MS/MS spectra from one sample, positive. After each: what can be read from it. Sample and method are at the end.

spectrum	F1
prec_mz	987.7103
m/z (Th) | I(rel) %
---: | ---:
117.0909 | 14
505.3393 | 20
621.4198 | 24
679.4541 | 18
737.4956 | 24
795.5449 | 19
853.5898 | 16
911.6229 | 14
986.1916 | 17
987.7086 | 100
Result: By mass alone: 117.0909 C6H13O2+. tR 597 s.

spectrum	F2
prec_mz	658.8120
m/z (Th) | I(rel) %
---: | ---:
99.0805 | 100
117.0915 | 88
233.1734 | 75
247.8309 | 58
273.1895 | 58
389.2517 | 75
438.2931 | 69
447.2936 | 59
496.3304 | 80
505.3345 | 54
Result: By mass alone: 117.0915 C6H13O2+, 99.0805 C6H11O+. tR 598 s.

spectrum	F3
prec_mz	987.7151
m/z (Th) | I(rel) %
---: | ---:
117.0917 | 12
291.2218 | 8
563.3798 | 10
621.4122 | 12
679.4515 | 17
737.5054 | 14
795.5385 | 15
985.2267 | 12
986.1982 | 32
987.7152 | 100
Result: By mass alone: 117.0917 C6H13O2+. tR 596 s.

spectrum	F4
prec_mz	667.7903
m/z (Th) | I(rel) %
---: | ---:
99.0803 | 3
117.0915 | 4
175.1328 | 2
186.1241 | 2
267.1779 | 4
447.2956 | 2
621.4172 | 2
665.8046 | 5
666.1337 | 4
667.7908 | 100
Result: Reads as inorganic or metal-containing ion. This scan alone may not settle the call. Confidence 0.78. tR 599 s.

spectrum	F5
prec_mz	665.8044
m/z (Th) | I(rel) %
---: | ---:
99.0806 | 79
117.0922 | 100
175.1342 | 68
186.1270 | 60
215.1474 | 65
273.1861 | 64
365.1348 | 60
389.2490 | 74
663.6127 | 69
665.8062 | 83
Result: Reads as inorganic or metal-containing ion. This scan alone may not settle the call. Confidence 0.69. tR 594 s.

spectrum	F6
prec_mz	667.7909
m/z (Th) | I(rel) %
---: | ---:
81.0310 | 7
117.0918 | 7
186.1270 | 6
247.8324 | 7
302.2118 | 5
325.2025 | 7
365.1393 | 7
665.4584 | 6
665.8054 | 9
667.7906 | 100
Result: Reads as inorganic or metal-containing ion. This scan alone may not settle the call. Confidence 0.78. tR 592 s.

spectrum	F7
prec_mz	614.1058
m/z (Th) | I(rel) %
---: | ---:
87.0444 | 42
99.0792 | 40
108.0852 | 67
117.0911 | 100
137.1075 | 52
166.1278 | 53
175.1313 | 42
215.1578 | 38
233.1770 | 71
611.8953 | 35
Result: By mass alone: 137.1075 C8H13N2+, 117.0911 C6H13O2+, 87.0444 C4H7O2+. tR 571 s.

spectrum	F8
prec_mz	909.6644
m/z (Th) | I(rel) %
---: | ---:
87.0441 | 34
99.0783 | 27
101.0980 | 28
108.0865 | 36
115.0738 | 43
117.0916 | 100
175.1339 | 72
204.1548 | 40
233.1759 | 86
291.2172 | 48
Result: By mass alone: 117.0916 C6H13O2+, 87.0441 C4H7O2+. tR 573 s.

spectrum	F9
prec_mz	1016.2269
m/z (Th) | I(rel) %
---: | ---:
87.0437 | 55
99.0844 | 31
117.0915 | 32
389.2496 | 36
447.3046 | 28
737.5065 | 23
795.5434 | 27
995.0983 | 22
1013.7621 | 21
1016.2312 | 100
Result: By mass alone: 117.0915 C6H13O2+, 87.0437 C4H7O2+. tR 609 s.

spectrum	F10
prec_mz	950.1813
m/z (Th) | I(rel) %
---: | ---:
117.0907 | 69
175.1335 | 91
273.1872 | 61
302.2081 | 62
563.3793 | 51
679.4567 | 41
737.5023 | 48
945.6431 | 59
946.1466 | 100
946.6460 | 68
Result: Not annotated. tR 584 s.

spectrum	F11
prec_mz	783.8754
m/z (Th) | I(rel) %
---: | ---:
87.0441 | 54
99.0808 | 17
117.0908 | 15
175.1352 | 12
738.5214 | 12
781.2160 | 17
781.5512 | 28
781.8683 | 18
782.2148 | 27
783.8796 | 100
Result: By mass alone: 99.0808 C6H11O+, 87.0441 C4H7O2+. tR 575 s.

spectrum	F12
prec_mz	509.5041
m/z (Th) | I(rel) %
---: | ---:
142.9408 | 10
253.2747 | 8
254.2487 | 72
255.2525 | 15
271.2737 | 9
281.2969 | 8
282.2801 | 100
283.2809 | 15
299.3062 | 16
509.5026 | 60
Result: [M+H]+ of C32H64N2O2; a weak lead is N-[2-(tetradecanoylamino)ethyl]hexadecanamide, CCCCCCCCCCCCCCCC(=O)NCCNC(=O)CCCCCCCCCCCCC or something close to it. This scan alone may not settle the call. Confidence 0.61. tR 579 s.
Structure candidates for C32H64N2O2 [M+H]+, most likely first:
- 61% N-[2-(tetradecanoylamino)ethyl]hexadecanamide, CCCCCCCCCCCCCCCC(=O)NCCNC(=O)CCCCCCCCCCCCC
- 39% none of these

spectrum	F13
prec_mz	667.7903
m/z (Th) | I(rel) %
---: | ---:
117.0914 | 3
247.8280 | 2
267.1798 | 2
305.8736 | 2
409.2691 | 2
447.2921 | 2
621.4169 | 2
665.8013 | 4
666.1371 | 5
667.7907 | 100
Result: Reads as inorganic or metal-containing ion. This scan alone may not settle the call. Confidence 0.78. tR 600 s.

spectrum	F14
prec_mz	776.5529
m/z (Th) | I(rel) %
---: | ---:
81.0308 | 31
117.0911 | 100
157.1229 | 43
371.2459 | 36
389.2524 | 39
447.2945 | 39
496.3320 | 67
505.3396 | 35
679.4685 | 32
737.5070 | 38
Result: By mass alone: 157.1229 C9H17O2+, 117.0911 C6H13O2+. tR 590 s.

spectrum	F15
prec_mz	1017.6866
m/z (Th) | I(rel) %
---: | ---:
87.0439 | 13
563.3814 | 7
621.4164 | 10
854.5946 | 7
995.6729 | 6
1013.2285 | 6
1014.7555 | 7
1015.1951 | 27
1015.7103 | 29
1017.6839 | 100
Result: By mass alone: 87.0439 C4H7O2+. tR 610 s.

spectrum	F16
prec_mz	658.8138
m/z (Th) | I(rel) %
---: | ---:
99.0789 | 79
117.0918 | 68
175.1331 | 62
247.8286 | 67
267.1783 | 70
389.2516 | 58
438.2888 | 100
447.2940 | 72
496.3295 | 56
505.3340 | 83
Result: Unknown. tR 601 s.

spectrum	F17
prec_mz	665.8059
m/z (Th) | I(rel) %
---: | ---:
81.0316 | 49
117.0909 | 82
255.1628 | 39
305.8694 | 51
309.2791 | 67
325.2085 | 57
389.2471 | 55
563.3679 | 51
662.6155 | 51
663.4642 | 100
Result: Reads as inorganic or metal-containing ion. This scan alone may not settle the call. Confidence 0.78. tR 592 s.

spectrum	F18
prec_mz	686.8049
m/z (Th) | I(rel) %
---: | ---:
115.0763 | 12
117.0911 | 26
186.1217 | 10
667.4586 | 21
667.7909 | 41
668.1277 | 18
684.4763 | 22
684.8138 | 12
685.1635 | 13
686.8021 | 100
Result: By mass alone: 117.0911 C6H13O2+. tR 605 s.

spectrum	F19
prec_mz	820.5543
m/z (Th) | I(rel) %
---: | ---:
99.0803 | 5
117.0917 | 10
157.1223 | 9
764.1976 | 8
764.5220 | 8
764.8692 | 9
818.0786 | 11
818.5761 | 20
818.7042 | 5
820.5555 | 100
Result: By mass alone: 157.1223 C9H17O2+, 117.0917 C6H13O2+. tR 575 s.

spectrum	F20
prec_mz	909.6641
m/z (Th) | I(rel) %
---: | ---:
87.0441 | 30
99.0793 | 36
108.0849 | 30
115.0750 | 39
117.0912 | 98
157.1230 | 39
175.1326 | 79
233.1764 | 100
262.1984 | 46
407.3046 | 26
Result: By mass alone: 157.1230 C9H17O2+, 117.0912 C6H13O2+, 87.0441 C4H7O2+. tR 571 s.

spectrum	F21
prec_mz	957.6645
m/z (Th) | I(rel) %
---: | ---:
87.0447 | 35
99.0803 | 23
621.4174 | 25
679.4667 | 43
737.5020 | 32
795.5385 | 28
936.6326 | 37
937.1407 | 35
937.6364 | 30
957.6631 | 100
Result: By mass alone: 87.0447 C4H7O2+. tR 591 s.

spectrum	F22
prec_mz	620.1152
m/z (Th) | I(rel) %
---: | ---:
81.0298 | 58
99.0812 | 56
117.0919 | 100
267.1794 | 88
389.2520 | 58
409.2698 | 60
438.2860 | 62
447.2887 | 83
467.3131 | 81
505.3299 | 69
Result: By mass alone: 99.0812 C6H11O+. tR 573 s.

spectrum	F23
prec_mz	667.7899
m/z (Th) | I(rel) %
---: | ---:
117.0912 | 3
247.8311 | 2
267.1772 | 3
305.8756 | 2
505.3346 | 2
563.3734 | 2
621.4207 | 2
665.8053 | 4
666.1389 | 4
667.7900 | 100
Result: Reads as inorganic or metal-containing ion. This scan alone may not settle the call. Confidence 0.78. tR 599 s.

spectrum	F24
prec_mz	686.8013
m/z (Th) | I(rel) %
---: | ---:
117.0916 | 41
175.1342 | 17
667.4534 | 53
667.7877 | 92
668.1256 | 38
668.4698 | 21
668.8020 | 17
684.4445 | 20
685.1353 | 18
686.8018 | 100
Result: By mass alone: 117.0916 C6H13O2+. tR 604 s.

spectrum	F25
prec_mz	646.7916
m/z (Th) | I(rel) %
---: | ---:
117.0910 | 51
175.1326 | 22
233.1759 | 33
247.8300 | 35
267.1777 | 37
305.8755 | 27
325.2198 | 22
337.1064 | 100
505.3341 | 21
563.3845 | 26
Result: By mass alone: 117.0910 C6H13O2+. tR 582 s.

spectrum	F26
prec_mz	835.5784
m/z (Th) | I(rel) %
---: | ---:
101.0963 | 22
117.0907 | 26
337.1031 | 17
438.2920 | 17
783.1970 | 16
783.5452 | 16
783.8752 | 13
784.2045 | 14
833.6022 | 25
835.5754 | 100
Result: By mass alone: 101.0963 C6H13O+. tR 576 s.

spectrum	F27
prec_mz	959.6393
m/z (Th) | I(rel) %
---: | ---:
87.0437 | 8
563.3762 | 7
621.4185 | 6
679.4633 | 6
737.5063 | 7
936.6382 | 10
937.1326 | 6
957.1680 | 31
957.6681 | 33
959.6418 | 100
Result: By mass alone: 87.0437 C4H7O2+. tR 591 s.

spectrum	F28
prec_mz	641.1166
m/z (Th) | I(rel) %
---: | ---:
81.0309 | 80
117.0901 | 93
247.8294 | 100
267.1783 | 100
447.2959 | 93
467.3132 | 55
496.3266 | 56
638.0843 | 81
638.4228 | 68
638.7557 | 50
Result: Best ion formula, uncertain: C30H25O16+. This scan alone may not settle the call. Much of the strong signal is not assigned to this ion. tR 583 s.

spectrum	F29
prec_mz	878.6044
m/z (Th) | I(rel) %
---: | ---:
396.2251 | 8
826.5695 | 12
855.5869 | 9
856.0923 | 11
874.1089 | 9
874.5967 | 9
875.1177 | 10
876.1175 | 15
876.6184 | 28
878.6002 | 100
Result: Not annotated. tR 595 s.

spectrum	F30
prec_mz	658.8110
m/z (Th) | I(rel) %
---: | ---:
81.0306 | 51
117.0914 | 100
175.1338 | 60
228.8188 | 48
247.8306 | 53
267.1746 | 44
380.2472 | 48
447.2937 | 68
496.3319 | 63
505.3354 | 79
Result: By mass alone: 117.0914 C6H13O2+. tR 599 s.

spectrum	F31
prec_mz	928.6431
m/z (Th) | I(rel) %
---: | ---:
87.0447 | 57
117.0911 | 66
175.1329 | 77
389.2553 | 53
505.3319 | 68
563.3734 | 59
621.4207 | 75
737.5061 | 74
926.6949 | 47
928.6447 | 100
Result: By mass alone: 117.0911 C6H13O2+, 87.0447 C4H7O2+. tR 577 s.

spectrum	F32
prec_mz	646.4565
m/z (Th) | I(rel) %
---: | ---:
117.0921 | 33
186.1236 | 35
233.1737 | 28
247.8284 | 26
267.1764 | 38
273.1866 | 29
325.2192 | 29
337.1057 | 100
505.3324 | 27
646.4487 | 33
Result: Unassigned. tR 583 s.

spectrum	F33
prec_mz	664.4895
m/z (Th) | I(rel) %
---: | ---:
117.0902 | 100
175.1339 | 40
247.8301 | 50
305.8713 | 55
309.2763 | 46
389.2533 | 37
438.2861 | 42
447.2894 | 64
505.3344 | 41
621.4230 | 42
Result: Unknown. tR 596 s.

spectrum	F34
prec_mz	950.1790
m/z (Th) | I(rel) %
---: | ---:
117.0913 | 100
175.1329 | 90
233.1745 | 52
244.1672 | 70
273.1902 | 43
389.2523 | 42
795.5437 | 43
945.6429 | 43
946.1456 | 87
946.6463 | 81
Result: By mass alone: 117.0913 C6H13O2+. tR 584 s.

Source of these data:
Sample origin: Homo sapiens
MS platform: maXis
Sample: material: feces
Title: Danone fermentation study
